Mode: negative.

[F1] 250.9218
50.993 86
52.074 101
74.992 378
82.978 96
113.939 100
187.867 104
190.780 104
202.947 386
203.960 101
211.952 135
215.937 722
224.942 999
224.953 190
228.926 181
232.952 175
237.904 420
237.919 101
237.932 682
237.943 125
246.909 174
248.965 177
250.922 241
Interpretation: Reads as inorganic or metal-containing ion. (p = 0.80). Retention 14.0 min. CE 35.

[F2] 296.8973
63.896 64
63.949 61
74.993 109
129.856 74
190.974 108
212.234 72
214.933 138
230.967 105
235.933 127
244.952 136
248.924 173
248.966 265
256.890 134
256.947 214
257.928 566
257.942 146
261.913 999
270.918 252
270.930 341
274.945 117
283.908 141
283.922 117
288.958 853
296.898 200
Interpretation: Reads as inorganic or metal-containing ion. (p = 0.80). Retention 14.2 min. CE 35.

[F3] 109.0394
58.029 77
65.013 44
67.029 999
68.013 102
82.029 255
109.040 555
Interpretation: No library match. No formula scored well. Losses from the precursor: HCN to 82.029, C2H2O to 67.029. Retention 14.5 min. CE 35.

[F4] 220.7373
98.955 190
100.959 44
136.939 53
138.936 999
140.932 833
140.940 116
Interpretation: Reads as inorganic or metal-containing ion. (p = 0.65). Retention 14.6 min. CE 35.

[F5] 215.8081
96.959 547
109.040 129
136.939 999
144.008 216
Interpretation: Reads as inorganic or metal-containing ion. (p = 0.80) The spectrum may be mixed. Retention 14.7 min. CE 35.

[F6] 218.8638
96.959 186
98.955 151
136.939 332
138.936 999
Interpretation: Reads as inorganic or metal-containing ion. (p = 0.80). Retention 14.7 min. CE 35.

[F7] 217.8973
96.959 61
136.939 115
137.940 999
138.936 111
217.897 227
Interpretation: Reads as inorganic or metal-containing ion. (p = 0.80) The spectrum may be mixed. Retention 14.8 min. CE 35.

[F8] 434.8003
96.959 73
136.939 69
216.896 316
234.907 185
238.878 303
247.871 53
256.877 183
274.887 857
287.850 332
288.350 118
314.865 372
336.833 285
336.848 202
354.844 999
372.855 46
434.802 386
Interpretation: Reads as inorganic or metal-containing ion. (p = 0.80). Retention 15.0 min. CE 35.

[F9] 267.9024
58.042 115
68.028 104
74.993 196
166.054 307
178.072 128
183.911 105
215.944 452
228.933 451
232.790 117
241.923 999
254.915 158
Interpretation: Reads as inorganic or metal-containing ion. (p = 0.80). Retention 15.7 min. CE 35.

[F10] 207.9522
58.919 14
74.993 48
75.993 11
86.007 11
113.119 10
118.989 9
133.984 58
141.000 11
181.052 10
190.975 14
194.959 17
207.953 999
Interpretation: Reads as inorganic or metal-containing ion. (p = 0.80). Retention 15.7 min. CE 35.

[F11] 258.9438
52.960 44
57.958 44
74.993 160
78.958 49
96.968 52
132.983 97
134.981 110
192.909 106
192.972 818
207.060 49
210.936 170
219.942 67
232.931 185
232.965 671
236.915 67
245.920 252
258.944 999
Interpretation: Reads as inorganic or metal-containing ion. (p = 0.80). Retention 15.8 min. CE 35.

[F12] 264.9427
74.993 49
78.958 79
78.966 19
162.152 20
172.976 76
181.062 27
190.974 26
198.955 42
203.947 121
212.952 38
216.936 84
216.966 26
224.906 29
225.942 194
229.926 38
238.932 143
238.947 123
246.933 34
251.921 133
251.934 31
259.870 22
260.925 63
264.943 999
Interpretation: Reads as inorganic or metal-containing ion. (p = 0.80) The spectrum may be mixed. Retention 15.8 min. CE 35.

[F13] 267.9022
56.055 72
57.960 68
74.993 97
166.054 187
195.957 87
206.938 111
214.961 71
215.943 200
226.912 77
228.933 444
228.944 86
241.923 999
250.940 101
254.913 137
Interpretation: Reads as inorganic or metal-containing ion. (p = 0.80). Retention 16.2 min. CE 35.

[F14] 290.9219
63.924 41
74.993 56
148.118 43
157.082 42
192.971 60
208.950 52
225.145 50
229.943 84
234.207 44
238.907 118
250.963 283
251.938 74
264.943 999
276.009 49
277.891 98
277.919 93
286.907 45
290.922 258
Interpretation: Reads as inorganic or metal-containing ion. (p = 0.80). Retention 16.4 min. CE 35.

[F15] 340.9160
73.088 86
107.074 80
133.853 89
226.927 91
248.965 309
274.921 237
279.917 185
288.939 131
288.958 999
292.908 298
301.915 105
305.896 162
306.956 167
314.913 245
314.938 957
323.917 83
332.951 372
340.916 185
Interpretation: Reads as inorganic or metal-containing ion. (p = 0.80). Retention 16.4 min. CE 35.

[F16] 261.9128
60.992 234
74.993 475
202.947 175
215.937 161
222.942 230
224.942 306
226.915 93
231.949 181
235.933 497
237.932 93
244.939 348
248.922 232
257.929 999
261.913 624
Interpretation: Reads as inorganic or metal-containing ion. (p = 0.80). Retention 16.6 min. CE 35.

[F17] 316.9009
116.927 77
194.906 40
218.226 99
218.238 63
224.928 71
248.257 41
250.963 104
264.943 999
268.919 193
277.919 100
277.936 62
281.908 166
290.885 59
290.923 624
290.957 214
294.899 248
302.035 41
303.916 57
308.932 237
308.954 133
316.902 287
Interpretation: Reads as inorganic or metal-containing ion. (p = 0.80). Retention 16.8 min. CE 35.

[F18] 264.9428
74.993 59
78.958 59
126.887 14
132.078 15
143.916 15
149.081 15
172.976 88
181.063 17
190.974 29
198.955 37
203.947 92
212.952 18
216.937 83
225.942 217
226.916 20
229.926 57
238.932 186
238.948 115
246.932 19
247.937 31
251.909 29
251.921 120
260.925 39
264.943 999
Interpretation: Reads as inorganic or metal-containing ion. (p = 0.80). Retention 16.8 min. CE 35.

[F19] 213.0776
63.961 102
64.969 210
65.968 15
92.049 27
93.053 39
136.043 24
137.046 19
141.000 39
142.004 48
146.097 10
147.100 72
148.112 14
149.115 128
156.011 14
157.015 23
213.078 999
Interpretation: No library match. No formula scored well. Losses from the precursor: C4H8 to 157.015. Low-mass fragments fit 157.015 C6H5O5-. Retention 16.8 min. CE 35.

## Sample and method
Instrument: Q Exactive
Study design: Stable-isotope probing of natural marine microbial communities from Puget Sound seawater spiked with 13C7,15N-labelled homarine. Particulate samples were collected over a time course (0 to 96 hours) to track homarine degradation products, with unamended seawater as control.
Preparation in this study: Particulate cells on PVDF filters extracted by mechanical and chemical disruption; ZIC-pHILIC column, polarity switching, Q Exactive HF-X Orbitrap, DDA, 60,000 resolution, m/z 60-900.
Material: marine particulate matter on filter
Treatment: unamended control (no labelled homarine)
Method: HILIC negative mode DDA
Time: 0 hours
Latitude and longitude as deposited: 48.15 N, 123.01 W
Setting: Puget Sound seawater, 8 m depth, summer
Dataset: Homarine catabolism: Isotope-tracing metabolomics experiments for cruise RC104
